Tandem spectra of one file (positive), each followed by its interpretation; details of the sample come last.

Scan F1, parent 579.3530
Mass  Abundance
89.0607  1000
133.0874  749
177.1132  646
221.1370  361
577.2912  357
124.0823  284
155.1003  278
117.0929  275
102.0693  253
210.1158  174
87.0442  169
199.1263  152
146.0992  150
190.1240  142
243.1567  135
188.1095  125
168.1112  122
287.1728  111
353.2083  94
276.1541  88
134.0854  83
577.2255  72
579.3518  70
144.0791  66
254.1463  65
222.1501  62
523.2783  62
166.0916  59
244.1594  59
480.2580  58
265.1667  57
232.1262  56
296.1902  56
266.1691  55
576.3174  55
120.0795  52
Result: Best ion formula, uncertain: C32H51O9+. A better scan would help confirm this. Some main peaks are unassigned, so the spectrum may be mixed. Elutes at 3.9 min.

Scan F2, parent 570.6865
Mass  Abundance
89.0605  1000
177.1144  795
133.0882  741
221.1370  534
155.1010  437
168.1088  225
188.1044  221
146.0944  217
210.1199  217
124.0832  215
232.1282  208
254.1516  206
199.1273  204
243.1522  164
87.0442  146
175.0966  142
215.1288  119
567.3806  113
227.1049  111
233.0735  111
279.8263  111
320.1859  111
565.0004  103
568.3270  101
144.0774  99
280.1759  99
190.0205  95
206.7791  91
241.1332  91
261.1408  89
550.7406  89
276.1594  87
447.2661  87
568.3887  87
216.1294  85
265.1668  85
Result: Low-mass fragments fit 89.0605 C4H9O2+, 87.0442 C4H7O2+. Often a marker: 89.0605 (polyethylene glycol unit); isomers are possible. Formula: undetermined. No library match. Elutes at 3.9 min.

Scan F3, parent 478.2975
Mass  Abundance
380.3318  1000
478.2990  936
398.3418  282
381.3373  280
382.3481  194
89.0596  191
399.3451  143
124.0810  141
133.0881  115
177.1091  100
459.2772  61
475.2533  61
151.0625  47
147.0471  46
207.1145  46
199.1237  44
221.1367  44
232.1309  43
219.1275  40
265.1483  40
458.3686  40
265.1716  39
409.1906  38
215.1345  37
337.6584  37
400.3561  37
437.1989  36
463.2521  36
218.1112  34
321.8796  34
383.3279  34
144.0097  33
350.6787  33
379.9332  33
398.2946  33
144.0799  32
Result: Best ion formula, uncertain: C27H44NO4S+. Elutes at 3.9 min.
Annotated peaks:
- 147.0471 = C6H11O2S+
- 380.3318 = C27H42N+ (H2O4S lost)
- 382.3481 = C27H44N+ (O4S lost)
- 398.3418 = C27H44NO+ (SO3 lost)
- 478.2990 = C27H44NO4S+ (precursor)

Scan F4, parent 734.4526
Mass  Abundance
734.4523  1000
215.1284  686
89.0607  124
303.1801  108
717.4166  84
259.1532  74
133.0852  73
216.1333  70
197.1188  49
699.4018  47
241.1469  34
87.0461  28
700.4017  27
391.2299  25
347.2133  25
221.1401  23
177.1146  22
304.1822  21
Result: Ion C33H68NO16+, likely [M+NH4]+ of C33H64O16; structure open. Elutes at 4.0 min.
Annotated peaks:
- 215.1284 = C11H19O4+
- 259.1532 = C13H23O5+
- 303.1801 = C15H27O6+
- 734.4523 = C33H68NO16+ (precursor)

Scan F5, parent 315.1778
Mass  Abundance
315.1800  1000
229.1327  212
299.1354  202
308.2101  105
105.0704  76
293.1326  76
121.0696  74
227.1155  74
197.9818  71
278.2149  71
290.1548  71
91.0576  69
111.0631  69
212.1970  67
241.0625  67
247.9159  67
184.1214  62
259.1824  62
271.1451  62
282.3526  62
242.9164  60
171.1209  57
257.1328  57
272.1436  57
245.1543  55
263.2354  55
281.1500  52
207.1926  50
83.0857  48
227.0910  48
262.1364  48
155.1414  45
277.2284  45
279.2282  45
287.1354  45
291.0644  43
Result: Low-mass fragments fit 105.0704 C8H9+, 83.0857 C6H11+. Formula: undetermined. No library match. Elutes at 4.0 min.

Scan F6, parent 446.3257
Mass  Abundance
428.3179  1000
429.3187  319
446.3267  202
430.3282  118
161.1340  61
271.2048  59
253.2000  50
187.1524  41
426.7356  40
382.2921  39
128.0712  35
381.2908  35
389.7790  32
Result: Composition C27H44NO4+; not identified further. A better scan would help confirm this. Elutes at 4.0 min.

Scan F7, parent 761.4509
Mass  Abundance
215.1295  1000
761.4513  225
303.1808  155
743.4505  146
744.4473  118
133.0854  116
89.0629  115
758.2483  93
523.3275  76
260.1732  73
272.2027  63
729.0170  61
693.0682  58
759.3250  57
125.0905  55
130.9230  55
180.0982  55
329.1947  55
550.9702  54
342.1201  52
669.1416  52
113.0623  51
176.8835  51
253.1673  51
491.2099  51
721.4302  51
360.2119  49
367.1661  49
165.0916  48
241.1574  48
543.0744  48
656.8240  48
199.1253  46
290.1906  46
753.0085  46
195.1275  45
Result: Best ion formula, uncertain: C35H69O17+. A better scan would help confirm this. Elutes at 4.0 min.

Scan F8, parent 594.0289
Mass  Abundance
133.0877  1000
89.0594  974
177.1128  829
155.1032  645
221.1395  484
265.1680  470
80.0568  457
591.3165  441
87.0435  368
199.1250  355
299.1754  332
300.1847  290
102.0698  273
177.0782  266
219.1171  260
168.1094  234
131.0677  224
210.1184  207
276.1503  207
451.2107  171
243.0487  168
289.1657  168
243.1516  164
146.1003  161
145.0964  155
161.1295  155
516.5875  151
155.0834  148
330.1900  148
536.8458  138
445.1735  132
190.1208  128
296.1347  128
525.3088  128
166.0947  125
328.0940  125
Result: Low-mass fragments fit 145.0964 C6H13N2O2+, 89.0594 C4H9O2+, 87.0435 C4H7O2+. Often a marker: 89.0594 (polyethylene glycol unit); isomers are possible. Formula: undetermined. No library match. Elutes at 3.9 min.

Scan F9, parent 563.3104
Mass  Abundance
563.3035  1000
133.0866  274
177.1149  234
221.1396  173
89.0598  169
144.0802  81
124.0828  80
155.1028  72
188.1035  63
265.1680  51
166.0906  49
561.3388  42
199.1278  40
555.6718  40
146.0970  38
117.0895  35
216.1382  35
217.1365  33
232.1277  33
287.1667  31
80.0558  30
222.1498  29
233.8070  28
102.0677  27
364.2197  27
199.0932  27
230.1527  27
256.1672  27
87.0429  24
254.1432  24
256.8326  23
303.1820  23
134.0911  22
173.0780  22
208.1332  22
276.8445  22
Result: Low-mass fragments fit 146.0970 C10H12N+, 144.0802 C10H10N+, 89.0598 C4H9O2+, 87.0429 C4H7O2+. Often a marker: 89.0598 (polyethylene glycol unit); isomers are possible. Formula: undetermined. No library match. Elutes at 3.9 min.

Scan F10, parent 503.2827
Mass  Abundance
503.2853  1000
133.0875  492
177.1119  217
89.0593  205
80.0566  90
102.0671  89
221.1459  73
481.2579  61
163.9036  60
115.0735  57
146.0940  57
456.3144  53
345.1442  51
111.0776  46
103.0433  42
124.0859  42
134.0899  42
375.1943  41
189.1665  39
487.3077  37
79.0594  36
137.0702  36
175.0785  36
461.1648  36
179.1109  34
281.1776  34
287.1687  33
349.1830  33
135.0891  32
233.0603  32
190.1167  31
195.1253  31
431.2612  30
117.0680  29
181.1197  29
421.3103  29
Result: Best ion formula, uncertain: C23H44NaO10+. This ion alone may not settle the call. Elutes at 4.0 min.

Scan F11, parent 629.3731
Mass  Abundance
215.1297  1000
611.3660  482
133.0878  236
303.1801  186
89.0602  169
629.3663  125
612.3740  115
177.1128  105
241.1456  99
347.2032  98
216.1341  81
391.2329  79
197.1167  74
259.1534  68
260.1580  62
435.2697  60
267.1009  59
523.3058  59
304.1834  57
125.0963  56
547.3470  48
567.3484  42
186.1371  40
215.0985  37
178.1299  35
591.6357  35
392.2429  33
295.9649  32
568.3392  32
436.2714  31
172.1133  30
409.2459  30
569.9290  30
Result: Ion C29H57O14+, likely [M+H]+ of C29H56O14; structure open. Elutes at 3.9 min.

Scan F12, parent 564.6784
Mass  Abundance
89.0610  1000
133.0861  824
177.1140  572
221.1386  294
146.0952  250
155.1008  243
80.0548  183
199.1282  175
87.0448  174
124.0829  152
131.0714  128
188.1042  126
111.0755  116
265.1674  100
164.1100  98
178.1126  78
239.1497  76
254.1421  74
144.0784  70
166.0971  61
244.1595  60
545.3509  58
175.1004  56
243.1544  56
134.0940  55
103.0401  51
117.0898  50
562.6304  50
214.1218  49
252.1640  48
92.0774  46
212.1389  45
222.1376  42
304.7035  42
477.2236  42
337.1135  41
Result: Low-mass fragments fit 87.0448 C4H7O2+. Formula: undetermined. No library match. Elutes at 3.9 min.

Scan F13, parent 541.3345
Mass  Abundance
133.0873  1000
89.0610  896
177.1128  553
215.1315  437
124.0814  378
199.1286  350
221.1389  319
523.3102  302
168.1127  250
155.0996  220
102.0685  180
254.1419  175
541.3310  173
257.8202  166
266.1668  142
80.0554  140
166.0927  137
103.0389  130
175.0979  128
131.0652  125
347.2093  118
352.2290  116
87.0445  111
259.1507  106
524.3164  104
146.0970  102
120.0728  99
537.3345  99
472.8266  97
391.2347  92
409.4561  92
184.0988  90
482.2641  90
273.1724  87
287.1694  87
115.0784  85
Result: Low-mass fragments fit 146.0970 C10H12N+, 103.0389 C4H7O3+, 87.0445 C4H7O2+. Formula: undetermined. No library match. Elutes at 3.9 min.

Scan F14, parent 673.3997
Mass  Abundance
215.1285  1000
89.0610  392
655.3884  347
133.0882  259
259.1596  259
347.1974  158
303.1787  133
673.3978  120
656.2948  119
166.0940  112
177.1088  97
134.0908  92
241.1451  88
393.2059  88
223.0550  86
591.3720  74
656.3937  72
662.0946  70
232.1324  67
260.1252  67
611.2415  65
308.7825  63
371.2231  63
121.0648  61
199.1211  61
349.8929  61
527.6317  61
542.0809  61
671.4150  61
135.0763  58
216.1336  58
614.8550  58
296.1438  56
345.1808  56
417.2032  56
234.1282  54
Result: Best ion formula, uncertain: C31H61O15+. A better scan would help confirm this. Elutes at 4.0 min.
Annotated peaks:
- 121.0648 = C8H9O+
- 215.1285 = C11H19O4+
- 303.1787 = C15H27O6+
- 591.3720 = C30H55O11+ (CH6O4 lost)
- 655.3884 = C31H59O14+ (H2O lost)
- 673.3978 = C31H61O15+ (precursor)

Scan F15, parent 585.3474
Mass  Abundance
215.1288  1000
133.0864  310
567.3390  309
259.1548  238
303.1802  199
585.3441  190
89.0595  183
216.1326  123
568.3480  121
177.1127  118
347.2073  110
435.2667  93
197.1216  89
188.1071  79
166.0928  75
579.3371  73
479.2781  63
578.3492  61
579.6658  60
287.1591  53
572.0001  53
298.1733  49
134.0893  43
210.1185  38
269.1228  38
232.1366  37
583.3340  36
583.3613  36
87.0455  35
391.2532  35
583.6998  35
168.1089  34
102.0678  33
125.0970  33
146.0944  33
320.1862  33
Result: Best ion formula, uncertain: C27H53O13+. A better scan would help confirm this. Elutes at 3.9 min.
Annotated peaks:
- 89.0595 = C4H9O2+
- 177.1127 = C8H17O4+
- 259.1548 = C13H23O5+
- 303.1802 = C15H27O6+
- 347.2073 = C17H31O7+
- 567.3390 = C27H51O12+ (H2O lost)
- 585.3441 = C27H53O13+ (precursor)
Structure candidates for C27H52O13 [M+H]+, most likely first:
- C#CCOCCOCCOCCOCCOCCOCCOCCOCCOCCOCCOCCOCCO, p=24%
- none of these, p=76%

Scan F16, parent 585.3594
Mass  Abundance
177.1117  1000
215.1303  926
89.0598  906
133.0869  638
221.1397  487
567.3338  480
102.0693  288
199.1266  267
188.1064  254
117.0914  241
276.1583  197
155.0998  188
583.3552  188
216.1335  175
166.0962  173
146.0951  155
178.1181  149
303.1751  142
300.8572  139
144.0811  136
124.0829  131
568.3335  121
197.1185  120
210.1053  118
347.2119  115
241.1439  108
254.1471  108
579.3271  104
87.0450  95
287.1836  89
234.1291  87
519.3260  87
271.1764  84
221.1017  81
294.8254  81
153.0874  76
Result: Neutral losses: NH3 to 568.3335. Low-mass fragments fit 144.0811 C10H10N+, 117.0914 C6H13O2+, 89.0598 C4H9O2+. Often a marker: 89.0598 (polyethylene glycol unit); isomers are possible. Formula: undetermined. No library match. Elutes at 3.9 min.

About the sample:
Organism: Homo sapiens
MS platform: maXis impact HD
Run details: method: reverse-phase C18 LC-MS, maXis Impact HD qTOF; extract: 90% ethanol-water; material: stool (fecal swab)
Project: American Gut Phase 1 - Metabolomics
MassIVE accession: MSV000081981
